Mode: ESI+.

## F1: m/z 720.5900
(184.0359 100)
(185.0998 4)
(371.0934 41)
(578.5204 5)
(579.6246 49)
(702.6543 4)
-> Ion formula probably C40H83NO7P+. Eluted at 61.1 min.

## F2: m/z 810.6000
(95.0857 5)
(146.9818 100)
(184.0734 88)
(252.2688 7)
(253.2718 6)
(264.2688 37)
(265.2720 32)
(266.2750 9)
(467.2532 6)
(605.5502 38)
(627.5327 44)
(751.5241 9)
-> Ion formula probably C46H85NO8P+. This spectrum alone may not be enough to confirm it. Eluted at 61.5 min.

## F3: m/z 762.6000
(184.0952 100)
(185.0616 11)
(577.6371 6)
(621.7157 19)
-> Ion formula probably C42H85NO8P+. Eluted at 61.6 min.

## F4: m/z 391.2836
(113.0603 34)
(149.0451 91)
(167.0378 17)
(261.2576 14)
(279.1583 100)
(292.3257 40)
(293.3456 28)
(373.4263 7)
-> Ion C24H39O4+, likely [M+H]+ of C24H38O4; structure open. Eluted at 62.0 min.

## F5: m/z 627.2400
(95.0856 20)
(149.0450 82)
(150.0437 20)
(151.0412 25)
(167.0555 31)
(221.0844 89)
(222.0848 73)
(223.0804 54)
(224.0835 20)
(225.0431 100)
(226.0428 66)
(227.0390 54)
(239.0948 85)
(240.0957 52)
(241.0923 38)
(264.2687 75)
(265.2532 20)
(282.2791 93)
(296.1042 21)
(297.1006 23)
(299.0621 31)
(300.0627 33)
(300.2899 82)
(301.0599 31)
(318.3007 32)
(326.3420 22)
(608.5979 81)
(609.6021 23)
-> Small ions: 95.0856 C7H11+. Eluted at 62.2 min.

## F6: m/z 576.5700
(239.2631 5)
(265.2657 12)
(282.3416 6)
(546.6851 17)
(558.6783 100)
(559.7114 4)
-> Reads as inorganic or metal-containing ion. Eluted at 62.2 min.

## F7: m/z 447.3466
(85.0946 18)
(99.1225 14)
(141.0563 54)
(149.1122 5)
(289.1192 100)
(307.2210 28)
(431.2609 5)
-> Ion formula probably C28H47O4+. Much of the strong signal is not assigned to this ion. Eluted at 62.7 min.

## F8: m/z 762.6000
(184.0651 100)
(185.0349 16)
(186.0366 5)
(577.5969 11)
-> Ion formula probably C42H85NO8P+. Eluted at 62.7 min.

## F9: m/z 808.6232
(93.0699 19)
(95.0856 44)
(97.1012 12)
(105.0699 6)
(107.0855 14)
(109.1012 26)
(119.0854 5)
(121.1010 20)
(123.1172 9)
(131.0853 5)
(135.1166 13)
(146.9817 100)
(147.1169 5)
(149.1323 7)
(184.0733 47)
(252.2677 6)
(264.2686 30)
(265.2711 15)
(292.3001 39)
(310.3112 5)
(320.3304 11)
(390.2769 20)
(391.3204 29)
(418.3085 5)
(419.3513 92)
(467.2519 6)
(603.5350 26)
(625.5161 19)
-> Ion formula probably C47H87NO7P+. Eluted at 63.0 min.

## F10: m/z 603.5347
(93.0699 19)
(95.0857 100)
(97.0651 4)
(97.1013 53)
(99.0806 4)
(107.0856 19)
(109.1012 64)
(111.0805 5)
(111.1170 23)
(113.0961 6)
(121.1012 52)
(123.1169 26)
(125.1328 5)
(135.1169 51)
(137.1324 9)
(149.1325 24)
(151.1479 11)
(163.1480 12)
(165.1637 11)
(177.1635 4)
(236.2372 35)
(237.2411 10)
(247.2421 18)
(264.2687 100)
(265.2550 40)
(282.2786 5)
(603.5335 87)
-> Small ions: 149.1325 C11H17+, 135.1169 C10H15+, 123.1169 C9H15+, 121.1012 C9H13+, 111.1170 C8H15+, 109.1012 C8H13+, 97.1013 C7H13+, 95.0857 C7H11+. Eluted at 63.7 min.

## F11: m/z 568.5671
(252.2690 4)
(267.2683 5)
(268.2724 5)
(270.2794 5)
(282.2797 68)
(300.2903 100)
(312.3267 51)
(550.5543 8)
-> Likely the lipid Cer 36:0;O2 (C36H73NO3, [M+H]+). Eluted at 63.8 min.

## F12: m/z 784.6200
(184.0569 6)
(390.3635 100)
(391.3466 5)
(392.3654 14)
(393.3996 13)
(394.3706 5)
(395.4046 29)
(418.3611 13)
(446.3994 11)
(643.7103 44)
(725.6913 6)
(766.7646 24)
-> Ion formula probably C45H87NO7P+. A better scan would help confirm this. Eluted at 63.8 min.

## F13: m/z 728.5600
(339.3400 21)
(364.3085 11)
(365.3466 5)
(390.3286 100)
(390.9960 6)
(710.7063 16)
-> Ion formula probably C41H79NO7P+. Likely class: Glycerophospholipids. A better scan would help confirm this. Eluted at 64.0 min.

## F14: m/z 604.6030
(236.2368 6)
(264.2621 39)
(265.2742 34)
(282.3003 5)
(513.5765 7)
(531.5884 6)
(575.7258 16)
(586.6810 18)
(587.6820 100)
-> Ion formula probably C40H78NO2+. Much of the strong signal is not assigned to this ion. Eluted at 64.6 min.

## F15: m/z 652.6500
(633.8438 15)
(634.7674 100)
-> Reads as inorganic or metal-containing ion. Eluted at 64.9 min.

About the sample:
Source: Homo sapiens
Mass spectrometer: LTQ Orbitrap Velos
Study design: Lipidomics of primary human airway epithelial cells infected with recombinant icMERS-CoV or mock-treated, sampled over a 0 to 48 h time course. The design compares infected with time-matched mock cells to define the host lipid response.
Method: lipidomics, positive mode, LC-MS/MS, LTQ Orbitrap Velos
Time: 12 h
Treatment: icMERS-CoV infection
Extract: MPLEx chloroform/methanol, lipid phase
Material: primary human airway epithelial cells
Data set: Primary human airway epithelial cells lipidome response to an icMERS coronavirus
